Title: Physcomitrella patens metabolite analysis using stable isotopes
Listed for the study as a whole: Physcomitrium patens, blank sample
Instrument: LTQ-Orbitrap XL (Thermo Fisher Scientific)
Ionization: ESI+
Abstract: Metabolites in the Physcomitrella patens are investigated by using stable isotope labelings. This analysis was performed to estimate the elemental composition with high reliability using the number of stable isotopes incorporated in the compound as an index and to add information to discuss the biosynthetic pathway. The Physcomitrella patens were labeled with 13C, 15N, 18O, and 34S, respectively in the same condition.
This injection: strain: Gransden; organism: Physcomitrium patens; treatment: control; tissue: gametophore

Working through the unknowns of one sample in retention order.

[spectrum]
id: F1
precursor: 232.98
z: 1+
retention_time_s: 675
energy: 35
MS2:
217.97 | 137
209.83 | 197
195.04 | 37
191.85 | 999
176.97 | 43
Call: Likely inorganic or metal-containing ion. (p = 0.65)

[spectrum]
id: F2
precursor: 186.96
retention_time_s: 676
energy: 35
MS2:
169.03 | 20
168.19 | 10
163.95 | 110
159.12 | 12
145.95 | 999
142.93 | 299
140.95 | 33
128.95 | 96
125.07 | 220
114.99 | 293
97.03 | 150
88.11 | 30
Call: Likely inorganic or metal-containing ion. (p = 0.65)

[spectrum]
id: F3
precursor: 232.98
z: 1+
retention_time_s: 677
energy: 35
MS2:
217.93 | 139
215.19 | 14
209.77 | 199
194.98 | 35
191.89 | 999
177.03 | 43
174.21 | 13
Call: Likely inorganic or metal-containing ion. (p = 0.65)

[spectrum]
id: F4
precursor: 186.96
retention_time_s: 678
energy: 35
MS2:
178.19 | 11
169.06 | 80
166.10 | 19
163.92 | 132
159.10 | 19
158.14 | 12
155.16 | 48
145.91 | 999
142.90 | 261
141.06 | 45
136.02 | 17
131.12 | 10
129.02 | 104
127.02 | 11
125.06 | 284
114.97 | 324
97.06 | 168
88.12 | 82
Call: Likely inorganic or metal-containing ion. This scan alone may not settle the call. (p = 0.78)

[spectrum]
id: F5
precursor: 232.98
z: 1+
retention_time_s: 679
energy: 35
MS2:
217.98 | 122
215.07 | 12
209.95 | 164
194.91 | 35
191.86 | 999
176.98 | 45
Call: Likely inorganic or metal-containing ion. This scan alone may not settle the call. (p = 0.78)

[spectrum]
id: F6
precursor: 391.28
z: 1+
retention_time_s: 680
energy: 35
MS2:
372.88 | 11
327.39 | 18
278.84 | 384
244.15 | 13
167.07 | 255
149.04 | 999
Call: Tentative composition C24H39O4+. This scan alone may not settle the call. (p = 0.73)

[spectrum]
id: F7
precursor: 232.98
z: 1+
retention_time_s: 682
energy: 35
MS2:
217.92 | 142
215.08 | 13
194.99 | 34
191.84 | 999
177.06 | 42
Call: Likely inorganic or metal-containing ion. (p = 0.65)

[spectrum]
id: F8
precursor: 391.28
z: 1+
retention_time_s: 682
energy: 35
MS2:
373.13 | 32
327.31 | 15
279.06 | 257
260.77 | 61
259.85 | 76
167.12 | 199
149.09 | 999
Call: Tentative composition C24H39O4+. This scan alone may not settle the call.

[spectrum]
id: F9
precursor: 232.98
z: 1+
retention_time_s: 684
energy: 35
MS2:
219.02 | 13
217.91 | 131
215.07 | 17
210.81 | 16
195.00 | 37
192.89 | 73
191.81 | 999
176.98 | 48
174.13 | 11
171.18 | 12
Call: Likely inorganic or metal-containing ion. This scan alone may not settle the call. (p = 0.78)

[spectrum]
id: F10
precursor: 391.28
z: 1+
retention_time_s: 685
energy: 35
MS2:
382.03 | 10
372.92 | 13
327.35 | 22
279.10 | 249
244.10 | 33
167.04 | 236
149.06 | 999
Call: Tentative composition C24H39O4+. This scan alone may not settle the call.

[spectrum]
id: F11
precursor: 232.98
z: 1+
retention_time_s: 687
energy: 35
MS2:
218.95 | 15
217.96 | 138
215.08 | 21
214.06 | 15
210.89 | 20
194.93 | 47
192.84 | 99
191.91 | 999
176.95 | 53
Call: Likely inorganic or metal-containing ion. (p = 0.65)

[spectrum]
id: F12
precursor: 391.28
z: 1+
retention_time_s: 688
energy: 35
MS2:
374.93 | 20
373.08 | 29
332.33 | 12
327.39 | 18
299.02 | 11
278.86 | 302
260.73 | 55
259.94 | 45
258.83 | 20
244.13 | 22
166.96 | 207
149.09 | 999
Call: Tentative composition C24H39O4+. This scan alone may not settle the call.

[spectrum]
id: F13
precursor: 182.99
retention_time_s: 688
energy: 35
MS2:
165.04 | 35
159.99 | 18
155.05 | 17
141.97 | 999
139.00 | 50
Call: Likely inorganic or metal-containing ion. This scan alone may not settle the call. (p = 0.78)

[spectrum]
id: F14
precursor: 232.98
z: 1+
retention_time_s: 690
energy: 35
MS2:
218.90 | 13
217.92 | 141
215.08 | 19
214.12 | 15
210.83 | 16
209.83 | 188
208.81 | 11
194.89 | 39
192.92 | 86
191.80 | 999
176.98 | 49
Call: Likely inorganic or metal-containing ion. (p = 0.80)

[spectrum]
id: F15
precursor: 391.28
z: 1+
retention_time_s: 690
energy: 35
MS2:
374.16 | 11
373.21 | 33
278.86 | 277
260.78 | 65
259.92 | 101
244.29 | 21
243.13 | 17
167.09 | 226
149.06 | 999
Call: Tentative composition C24H39O4+. This scan alone may not settle the call.

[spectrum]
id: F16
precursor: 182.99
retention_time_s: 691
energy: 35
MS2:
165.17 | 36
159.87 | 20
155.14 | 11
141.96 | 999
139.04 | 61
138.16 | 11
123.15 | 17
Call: Likely inorganic or metal-containing ion. This scan alone may not settle the call. (p = 0.78)

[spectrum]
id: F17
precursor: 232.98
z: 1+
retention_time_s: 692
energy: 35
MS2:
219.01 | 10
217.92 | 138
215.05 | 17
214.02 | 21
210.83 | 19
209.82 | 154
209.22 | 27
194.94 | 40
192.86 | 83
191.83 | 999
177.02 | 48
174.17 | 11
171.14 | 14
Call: Likely inorganic or metal-containing ion. This scan alone may not settle the call. (p = 0.78)

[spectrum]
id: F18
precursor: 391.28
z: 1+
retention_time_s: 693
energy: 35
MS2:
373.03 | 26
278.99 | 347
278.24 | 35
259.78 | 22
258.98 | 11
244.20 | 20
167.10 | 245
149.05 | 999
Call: Tentative composition C24H39O4+. This scan alone may not settle the call.

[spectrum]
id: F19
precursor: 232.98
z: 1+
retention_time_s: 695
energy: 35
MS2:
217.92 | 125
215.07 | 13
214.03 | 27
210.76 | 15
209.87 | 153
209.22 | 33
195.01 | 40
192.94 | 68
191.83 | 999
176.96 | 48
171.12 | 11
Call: Likely inorganic or metal-containing ion. This scan alone may not settle the call. (p = 0.78)
